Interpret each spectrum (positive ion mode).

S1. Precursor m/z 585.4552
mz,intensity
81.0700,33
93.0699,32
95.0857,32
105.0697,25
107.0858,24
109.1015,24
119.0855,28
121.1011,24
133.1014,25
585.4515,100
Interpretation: By mass alone: 133.1014 C10H13+, 121.1011 C9H13+, 119.0855 C9H11+, 109.1015 C8H13+, 107.0858 C8H11+, 105.0697 C8H9+, 95.0857 C7H11+, 93.0699 C7H9+, 81.0700 C6H9+. Ranked ion formulas (unconfirmed): C34H65O5S+ 0.21. Retention 15.1 min.

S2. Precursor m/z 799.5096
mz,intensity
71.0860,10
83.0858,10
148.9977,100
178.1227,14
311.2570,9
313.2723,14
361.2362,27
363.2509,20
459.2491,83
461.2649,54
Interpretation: By mass alone: 83.0858 C6H11+, 71.0860 C5H11+. Retention 15.4 min.

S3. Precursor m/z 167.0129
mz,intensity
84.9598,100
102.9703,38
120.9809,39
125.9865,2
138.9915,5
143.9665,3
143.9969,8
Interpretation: Reads as inorganic or metal-containing ion. Retention 15.6 min.

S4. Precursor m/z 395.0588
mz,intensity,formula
83.0493,5,C5H7O+
97.0649,7,C6H9O+
135.0440,7,C8H7O2+
136.0619,7,
145.0285,9,C9H5O2+
163.0391,50,C9H7O3+
185.0211,15,C9H6NaO3+
233.0270,100,C6H10NaO8+ (loss of C9H6O3)
239.0223,5,
395.0592,32,C15H16NaO11+ (precursor)
Interpretation: Tentatively 2-O-caffeoylglucaric acid, O=C(C=Cc1ccc(O)c(O)c1)OC(C(=O)O)C(O)C(O)C(O)C(=O)O or a related isomer (C15H16O11, [M+Na]+). Retention 15.5 min.
Candidates for C15H16O11 [M+Na]+, with the chance of each: 2-O-caffeoylglucaric acid, O=C(C=Cc1ccc(O)c(O)c1)OC(C(=O)O)C(O)C(O)C(O)C(=O)O, p=0.35; O=C(C=Cc1ccc(O)c(O)c1)OC(=O)C(O)C(O)C(O)C(O)C(=O)O, p=0.04; something else, p=0.61

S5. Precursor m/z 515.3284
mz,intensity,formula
79.9402,5,
83.0854,5,C6H11+
157.0054,5,C6H6O3P+
197.0369,24,C9H10O3P+
215.0481,9,
291.0786,56,C15H16O4P+
347.1408,55,C19H24O4P+ (loss of C12H24)
403.2027,100,C23H32O4P+ (loss of C8H16)
459.2652,50,C27H40O4P+ (loss of C4H8)
515.3273,16,C31H48O4P+ (precursor)
Interpretation: Ion C31H48O4P+, likely [M+H]+ of C31H47O4P; structure open. Retention 14.5 min.

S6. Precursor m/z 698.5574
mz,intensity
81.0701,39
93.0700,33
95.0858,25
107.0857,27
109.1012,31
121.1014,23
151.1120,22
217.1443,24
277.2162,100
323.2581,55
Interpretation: Ranked ion formulas (unconfirmed): C40H76NO8+ 0.83. If right, neutral C40H75NO8, [M+H]+. Under C40H76NO8+: main product ions: 323.2581 C20H35O3+, 277.2162 C18H29O2+, 217.1443 C11H21O4+, 151.1120 C10H15O+, 121.1014 C9H13+, 109.1012 C8H13+, 107.0857 C8H11+, 95.0858 C7H11+, 93.0700 C7H9+, 81.0701 C6H9+. Retention 14.6 min.

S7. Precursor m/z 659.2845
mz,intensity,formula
81.0702,2,C6H9+
91.0541,2,C7H7+
223.1689,2,C14H23O2+
537.2328,3,
599.2628,12,C35H36N4NaO4+ (loss of C2H4O2)
627.2562,4,C36H36N4NaO5+ (loss of CH4O)
659.2847,100,C37H40N4NaO6+ (precursor)
Interpretation: Ion C37H40N4NaO6+, likely [M+Na]+ of C37H40N4O6; structure open. This ion alone may not settle the call. Retention 15.0 min.

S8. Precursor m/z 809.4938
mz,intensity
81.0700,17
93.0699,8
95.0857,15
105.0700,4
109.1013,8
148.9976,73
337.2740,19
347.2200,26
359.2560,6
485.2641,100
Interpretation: By mass alone: 109.1013 C8H13+, 95.0857 C7H11+, 93.0699 C7H9+, 81.0700 C6H9+. Retention 14.5 min.

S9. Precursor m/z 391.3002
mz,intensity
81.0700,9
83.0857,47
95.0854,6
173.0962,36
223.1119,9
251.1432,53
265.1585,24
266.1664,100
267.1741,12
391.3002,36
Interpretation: Ranked ion formulas (unconfirmed): C28H39O+ 0.87. Under C28H39O+: main product ions: 267.1741 C19H23O+, 265.1585 C19H21O+, 251.1432 C18H19O+, 223.1119 C16H15O+, 173.0962 C12H13O+, 95.0854 C7H11+, 83.0857 C6H11+, 81.0700 C6H9+. Retention 14.6 min.

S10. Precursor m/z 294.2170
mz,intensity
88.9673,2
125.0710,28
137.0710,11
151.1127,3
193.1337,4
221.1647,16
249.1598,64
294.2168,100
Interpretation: Neutral losses: C2H7N to 249.1598. Ranked ion formulas (unconfirmed): C16H28N3O2+ 0.64. Under C16H28N3O2+: assigned ions: 249.1598 C14H21N2O2+, 221.1647 C13H21N2O+, 193.1337 C11H17N2O+, 137.0710 C7H9N2O+, 125.0710 C6H9N2O+. Retention 14.6 min.

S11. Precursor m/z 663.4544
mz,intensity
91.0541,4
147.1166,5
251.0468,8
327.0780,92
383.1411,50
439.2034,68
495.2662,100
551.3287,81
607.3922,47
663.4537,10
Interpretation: Neutral losses: C4H8 to 607.3922. By mass alone: 147.1166 C11H15+. Ranked ion formulas (unconfirmed): C42H64O4P+ 0.47. Retention 14.6 min.

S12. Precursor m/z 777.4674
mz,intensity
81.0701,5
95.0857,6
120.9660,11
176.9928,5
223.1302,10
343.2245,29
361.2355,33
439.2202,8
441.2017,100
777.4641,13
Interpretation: By mass alone: 95.0857 C7H11+, 81.0701 C6H9+. Retention 14.6 min.

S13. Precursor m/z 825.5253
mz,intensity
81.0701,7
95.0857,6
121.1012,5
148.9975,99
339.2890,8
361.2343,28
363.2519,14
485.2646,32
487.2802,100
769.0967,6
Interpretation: By mass alone: 121.1012 C9H13+, 95.0857 C7H11+, 81.0701 C6H9+. Retention 15.4 min.

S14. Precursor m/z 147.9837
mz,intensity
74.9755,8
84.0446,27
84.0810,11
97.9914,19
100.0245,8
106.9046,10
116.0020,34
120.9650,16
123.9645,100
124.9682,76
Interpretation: Reads as inorganic or metal-containing ion. This scan alone may not settle the call. Retention 15.5 min.

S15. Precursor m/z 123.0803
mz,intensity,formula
81.0701,1,C6H9+ (loss of C2H2O)
84.9558,1,
95.0492,1,C6H7O+ (loss of C2H4)
95.0855,1,C7H11+ (loss of CO)
123.0806,100,C8H11O+ (precursor)
Interpretation: Ion C8H11O+, likely [M+H]+ of C8H10O; structure open. Retention 15.2 min.
Candidates for C8H10O [M+H]+, with the chance of each: 5-ethenylcyclopentene-1-carbaldehyde, C=CC1CCC=C1C=O, p=0.12; 5-methylbicyclo[2.2.1]hept-5-en-2-one, CC1=CC2CC1CC2=O, p=0.06; 2-propan-2-ylcyclopenta-2,4-dien-1-one, CC(C)C1=CC=CC1=O, p=0.05; something else, p=0.77

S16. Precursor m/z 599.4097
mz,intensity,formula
93.0699,11,C7H9+
105.0699,12,C8H9+
119.0857,16,C9H11+
133.1010,11,C10H13+
147.0805,19,C10H11O+
165.0912,46,C10H13O2+
203.1430,18,C14H19O+
221.1539,100,C14H21O2+
247.1696,15,C16H23O2+
599.4071,41,C40H55O4+ (precursor)
Interpretation: Best ion formula, uncertain: C40H55O4+. Retention 14.7 min.

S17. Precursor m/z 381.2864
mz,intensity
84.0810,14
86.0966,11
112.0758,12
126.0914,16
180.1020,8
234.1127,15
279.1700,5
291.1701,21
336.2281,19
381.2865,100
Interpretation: Neutral losses: C2H7N to 336.2281. By mass alone: 126.0914 C7H12NO+, 112.0758 C6H10NO+, 86.0966 C5H12N+, 84.0810 C5H10N+. Ranked ion formulas (unconfirmed): C20H37N4O3+ 0.09. Retention 15.5 min.

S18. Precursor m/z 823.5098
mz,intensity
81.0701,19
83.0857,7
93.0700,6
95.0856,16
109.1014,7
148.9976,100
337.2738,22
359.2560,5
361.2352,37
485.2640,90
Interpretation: By mass alone: 109.1014 C8H13+, 95.0856 C7H11+, 93.0700 C7H9+, 83.0857 C6H11+, 81.0701 C6H9+. Retention 14.7 min.

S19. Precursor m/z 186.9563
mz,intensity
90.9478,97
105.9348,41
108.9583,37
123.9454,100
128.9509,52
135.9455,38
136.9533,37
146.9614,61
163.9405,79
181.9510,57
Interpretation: Reads as inorganic or metal-containing ion. Retention 15.6 min.

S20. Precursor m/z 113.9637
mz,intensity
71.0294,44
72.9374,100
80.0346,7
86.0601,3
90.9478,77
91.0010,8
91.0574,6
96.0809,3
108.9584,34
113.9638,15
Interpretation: Reads as iron adduct ion (FeC2H4NO+). Retention 15.5 min.

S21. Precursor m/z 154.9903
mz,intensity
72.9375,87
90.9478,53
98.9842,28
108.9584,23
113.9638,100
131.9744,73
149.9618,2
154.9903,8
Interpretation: Reads as inorganic or metal-containing ion. Retention 15.6 min.

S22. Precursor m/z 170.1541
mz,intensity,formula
111.1168,14,C8H15+ (loss of C2H5NO)
128.1434,100,C8H18N+ (loss of C2H2O)
170.1542,40,C10H20NO+ (precursor)
Interpretation: Ion C10H20NO+, likely [M+H]+ of C10H19NO; structure open. Retention 15.4 min.

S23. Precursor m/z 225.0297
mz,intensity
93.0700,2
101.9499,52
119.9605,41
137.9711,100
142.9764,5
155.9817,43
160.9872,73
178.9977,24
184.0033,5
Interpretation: Reads as inorganic or metal-containing ion. Retention 15.6 min.

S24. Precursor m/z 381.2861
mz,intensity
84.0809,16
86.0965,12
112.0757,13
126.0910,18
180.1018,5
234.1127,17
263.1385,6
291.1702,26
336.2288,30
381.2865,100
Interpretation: Neutral losses: C2H7N to 336.2288. By mass alone: 112.0757 C6H10NO+, 86.0965 C5H12N+, 84.0809 C5H10N+. Ranked ion formulas (unconfirmed): C20H37N4O3+ 0.27. Retention 14.6 min.

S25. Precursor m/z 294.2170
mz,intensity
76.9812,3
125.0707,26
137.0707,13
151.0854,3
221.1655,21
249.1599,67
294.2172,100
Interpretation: Neutral losses: C2H7N to 249.1599. Ranked ion formulas (unconfirmed): C16H28N3O2+ 0.56. Under C16H28N3O2+: fragments: 249.1599 C14H21N2O2+, 221.1655 C13H21N2O+, 137.0707 C7H9N2O+, 125.0707 C6H9N2O+. Retention 15.0 min.

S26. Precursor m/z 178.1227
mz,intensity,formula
91.0543,43,C7H7+ (loss of C4H9NO)
119.0492,78,C8H7O+ (loss of C3H9N)
178.1227,100,C11H16NO+ (precursor)
Interpretation: Composition C11H16NO+; not identified further. Retention 15.3 min.
Candidates for C11H16NO [M]+, with the chance of each: trimethyl(phenacyl)azanium, C[N+](C)(C)CC(=O)c1ccccc1, p=0.28; (2-formylphenyl)methyl-trimethylazanium, C[N+](C)(C)Cc1ccccc1C=O, p=0.18; [(E)-2-(4-hydroxyphenyl)ethenyl]-trimethylazanium, C[N+](C)(C)C=Cc1ccc(O)cc1, p=0.13; trimethyl-(4-methylbenzoyl)azanium, Cc1ccc(C(=O)[N+](C)(C)C)cc1, p=0.05; something else, p=0.36

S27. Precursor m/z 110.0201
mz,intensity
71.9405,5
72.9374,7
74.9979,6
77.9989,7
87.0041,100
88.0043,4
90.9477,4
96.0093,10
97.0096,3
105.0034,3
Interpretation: Reads as magnesium adduct ion (MgC2H4N3O+). Retention 15.5 min.

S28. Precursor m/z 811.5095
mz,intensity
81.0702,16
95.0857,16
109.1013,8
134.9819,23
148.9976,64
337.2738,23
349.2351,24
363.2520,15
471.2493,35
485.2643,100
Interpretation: By mass alone: 109.1013 C8H13+, 95.0857 C7H11+, 81.0702 C6H9+. Retention 14.8 min.

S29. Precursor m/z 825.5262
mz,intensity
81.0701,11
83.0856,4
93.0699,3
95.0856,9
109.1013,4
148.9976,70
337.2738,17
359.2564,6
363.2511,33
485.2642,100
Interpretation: By mass alone: 95.0856 C7H11+, 81.0701 C6H9+. Retention 15.1 min.

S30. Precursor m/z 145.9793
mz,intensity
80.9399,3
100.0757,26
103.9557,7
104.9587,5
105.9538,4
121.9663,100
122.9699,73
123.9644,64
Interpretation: Reads as inorganic or metal-containing ion. Retention 15.3 min.

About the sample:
Organism or sample type: Solanum lycopersicum
Acquired on: Q Exactive
Material: Seedling
Time: 24h
Extract: methanol-water (1:1)
Method: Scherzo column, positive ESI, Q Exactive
Dataset: Tomato Endophyte Positive Mode
